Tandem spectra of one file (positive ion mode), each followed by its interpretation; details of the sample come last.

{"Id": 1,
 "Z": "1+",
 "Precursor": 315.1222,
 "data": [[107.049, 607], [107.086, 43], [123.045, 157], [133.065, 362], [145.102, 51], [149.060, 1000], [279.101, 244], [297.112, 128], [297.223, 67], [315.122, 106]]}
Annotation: Likely formula C18H18O5 ([M+H]+, ion C18H19O5+). Class: Furanoid lignans. Estimated probability 0.99. RT 3.6 min.
Chance of each structure for C18H18O5 [M+H]+: 4-Hydroxyenterolactone, O=C1OCC(Cc2cccc(O)c2)C1Cc1ccc(O)c(O)c1, p=23%; 4'-Hydroxyenterolactone, O=C1OCC(Cc2ccc(O)c(O)c2)C1Cc1cccc(O)c1, p=20%; 5-Hydroxyenterolactone, O=C1OCC(Cc2cccc(O)c2)C1Cc1cc(O)cc(O)c1, p=6%; 2'-Hydroxyenterolactone, O=C1OCC(Cc2cccc(O)c2O)C1Cc1cccc(O)c1, p=5%; none of these, p=46%
Annotated peaks: 107.049 C7H7O+; 107.086 C8H11+; 123.045 C7H7O2+; 133.065 C9H9O+; 149.060 C9H9O2+; 279.101 C18H15O3+ (2 H2O lost); 297.112 C18H17O4+ (H2O lost); 315.122 precursor

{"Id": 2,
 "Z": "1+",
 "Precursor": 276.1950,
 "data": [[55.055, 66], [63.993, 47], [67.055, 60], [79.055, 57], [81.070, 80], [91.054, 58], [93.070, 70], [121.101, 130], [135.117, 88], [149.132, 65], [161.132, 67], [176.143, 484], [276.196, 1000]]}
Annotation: Tentative composition C17H26NO2+. A better scan would help confirm this. Estimated probability 0.88. RT 3.6 min.
Annotated peaks: 55.055 C4H7+; 67.055 C5H7+; 79.055 C6H7+; 81.070 C6H9+; 91.054 C7H7+; 93.070 C7H9+; 121.101 C9H13+; 135.117 C10H15+; 149.132 C11H17+; 161.132 C12H17+; 176.143 C12H18N+; 276.196 precursor

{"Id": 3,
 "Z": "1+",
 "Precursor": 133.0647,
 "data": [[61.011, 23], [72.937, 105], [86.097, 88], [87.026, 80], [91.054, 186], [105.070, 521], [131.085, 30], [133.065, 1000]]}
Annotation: Precursor loses CO to 105.070, C2H2O to 91.054. By mass alone: 105.070 C8H9+, 91.054 C7H7+, 86.097 C5H12N+. Formula: undetermined. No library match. RT 3.6 min.

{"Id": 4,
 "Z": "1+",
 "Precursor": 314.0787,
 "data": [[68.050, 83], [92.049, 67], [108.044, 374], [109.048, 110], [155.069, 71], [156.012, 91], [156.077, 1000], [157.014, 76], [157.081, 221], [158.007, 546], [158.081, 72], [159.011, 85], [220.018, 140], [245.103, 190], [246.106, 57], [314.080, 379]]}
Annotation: By mass alone: 156.077 C6H10N3O2+, 108.044 C6H6NO+, 92.049 C6H6N+, 68.050 C4H6N+. Formula: undetermined. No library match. RT 3.6 min.

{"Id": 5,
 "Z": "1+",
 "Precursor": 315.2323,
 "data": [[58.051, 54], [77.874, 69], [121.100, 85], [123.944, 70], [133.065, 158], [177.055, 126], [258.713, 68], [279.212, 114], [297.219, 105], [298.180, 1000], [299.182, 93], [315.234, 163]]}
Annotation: Tentative composition C21H31O2+. A better scan would help confirm this. Much of the strong signal is not assigned to this ion. RT 3.7 min.

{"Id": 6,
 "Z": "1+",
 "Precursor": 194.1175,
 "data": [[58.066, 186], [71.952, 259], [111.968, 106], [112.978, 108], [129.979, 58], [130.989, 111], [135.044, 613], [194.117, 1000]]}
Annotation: Likely formula C11H16NO2 ([M]+, ion C11H16NO2+). Estimated probability 0.81. RT 3.7 min.
Chance of each structure for C11H16NO2 [M]+: (4-carboxyphenyl)methyl-trimethylazanium, C[N+](C)(C)Cc1ccc(C(=O)O)cc1, p=48%; (3-carboxyphenyl)methyl-trimethylazanium, C[N+](C)(C)Cc1cccc(C(=O)O)c1, p=3%; none of these, p=49%
Annotated peaks: 58.066 C3H8N+; 135.044 C8H7O2+ (C3H9N lost); 194.117 precursor

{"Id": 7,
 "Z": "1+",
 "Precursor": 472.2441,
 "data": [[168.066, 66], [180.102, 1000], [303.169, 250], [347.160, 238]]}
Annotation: Formula candidates: C25H34N3O6+ (93% of fragment height). If right, neutral C25H33N3O6, [M+H]+. Under C25H34N3O6+: peaks explained: 347.160 C18H23N2O5+, 303.169 C17H23N2O3+, 180.102 C10H14NO2+, 168.066 C8H10NO3+. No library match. RT 3.8 min.

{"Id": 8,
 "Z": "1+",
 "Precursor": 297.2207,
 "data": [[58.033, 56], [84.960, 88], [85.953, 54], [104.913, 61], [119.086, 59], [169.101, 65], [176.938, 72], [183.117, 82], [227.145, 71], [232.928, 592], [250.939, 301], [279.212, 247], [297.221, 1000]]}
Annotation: Composition C21H29O+; not identified further. A better scan would help confirm this. RT 3.8 min.

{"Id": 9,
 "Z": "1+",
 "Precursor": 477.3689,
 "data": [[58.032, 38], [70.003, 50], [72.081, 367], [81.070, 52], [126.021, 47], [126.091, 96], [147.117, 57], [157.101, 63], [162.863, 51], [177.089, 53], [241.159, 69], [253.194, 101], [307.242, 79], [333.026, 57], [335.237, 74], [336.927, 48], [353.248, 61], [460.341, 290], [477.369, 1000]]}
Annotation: Tentative composition C28H49N2O4+. Estimated probability 0.76. RT 3.8 min.
Annotated peaks: 72.081 C4H10N+; 81.070 C6H9+; 126.091 C7H12NO+; 147.117 C11H15+; 157.101 C12H13+; 241.159 C17H21O+; 460.341 C28H46NO4+ (NH3 lost); 477.369 precursor

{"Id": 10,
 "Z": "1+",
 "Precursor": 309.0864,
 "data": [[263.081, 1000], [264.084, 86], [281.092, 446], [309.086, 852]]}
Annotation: [M+H]+ of C17H12N2O4, probably Flazin, O=C(O)c1cc2c([nH]c3ccccc32)c(-c2ccc(CO)o2)n1. Estimated probability 0.75. RT 3.8 min.
Chance of each structure for C17H12N2O4 [M+H]+: Flazin, O=C(O)c1cc2c([nH]c3ccccc32)c(-c2ccc(CO)o2)n1, p=75%; none of these, p=25%
Annotated peaks: 263.081 C16H11N2O2+ (CH2O2 lost); 281.092 C16H13N2O3+ (CO lost); 309.086 precursor

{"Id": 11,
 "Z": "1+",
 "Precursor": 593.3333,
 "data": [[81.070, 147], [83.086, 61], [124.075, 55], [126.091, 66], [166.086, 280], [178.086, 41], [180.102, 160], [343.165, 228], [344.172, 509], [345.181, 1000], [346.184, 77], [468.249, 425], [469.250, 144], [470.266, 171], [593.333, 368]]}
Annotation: [M+H]+ of C33H44N4O6; best candidate, uncertain: Urobilinogen, CCC1=C(C)C(Cc2[nH]c(Cc3[nH]c(CC4NC(=O)C(C)=C4CC)c(C)c3CCC(=O)O)c(CCC(=O)O)c2C)NC1=O. Class: Tetrapyrroles and derivatives. Estimated probability 0.53. RT 3.8 min.
Chance of each structure for C33H44N4O6 [M+H]+: Urobilinogen, CCC1=C(C)C(Cc2[nH]c(Cc3[nH]c(CC4NC(=O)C(C)=C4CC)c(C)c3CCC(=O)O)c(CCC(=O)O)c2C)NC1=O, p=53%; none of these, p=47%
Annotated peaks: 81.070 C6H9+; 83.086 C6H11+; 124.075 C7H10NO+; 126.091 C7H12NO+; 166.086 C9H12NO2+; 178.086 C10H12NO2+; 180.102 C10H14NO2+; 343.165 C19H23N2O4+; 344.172 C19H24N2O4+•; 345.181 C19H25N2O4+; 468.249 C26H34N3O5+; 470.266 C26H36N3O5+; 593.333 precursor

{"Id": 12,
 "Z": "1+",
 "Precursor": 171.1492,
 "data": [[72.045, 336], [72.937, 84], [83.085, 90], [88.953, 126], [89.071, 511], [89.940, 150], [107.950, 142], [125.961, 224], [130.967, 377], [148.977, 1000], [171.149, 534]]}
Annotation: Tentative composition C9H19N2O+. Much of the strong signal is not assigned to this ion. RT 3.8 min.

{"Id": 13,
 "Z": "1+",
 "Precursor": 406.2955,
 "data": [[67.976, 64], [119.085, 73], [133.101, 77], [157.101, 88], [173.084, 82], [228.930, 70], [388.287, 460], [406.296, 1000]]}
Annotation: Composition C24H40NO4+; not identified further. A better scan would help confirm this. RT 3.9 min.

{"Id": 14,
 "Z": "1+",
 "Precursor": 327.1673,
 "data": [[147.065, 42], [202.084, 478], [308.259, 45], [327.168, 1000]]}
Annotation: Likely formula C17H24N2O3 ([M+Na]+, ion C17H24N2NaO3+). A better scan would help confirm this. Estimated probability 0.75. RT 3.9 min.
Annotated peaks: 202.084 C10H13NNaO2+; 327.168 precursor

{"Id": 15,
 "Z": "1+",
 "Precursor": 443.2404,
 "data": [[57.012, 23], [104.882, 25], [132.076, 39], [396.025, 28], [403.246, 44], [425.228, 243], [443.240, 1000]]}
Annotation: Composition C24H36NaO6+; not identified further. A better scan would help confirm this. RT 4.0 min.

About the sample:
Species: Rattus
Mass spectrometer: Q Exactive
Preparation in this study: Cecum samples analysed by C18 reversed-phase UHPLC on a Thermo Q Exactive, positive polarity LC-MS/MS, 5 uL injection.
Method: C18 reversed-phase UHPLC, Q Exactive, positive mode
Material: cecum
Dataset: SEED - Rat Cecum
Keywords: SEED, CMI, rat, cecum
Repository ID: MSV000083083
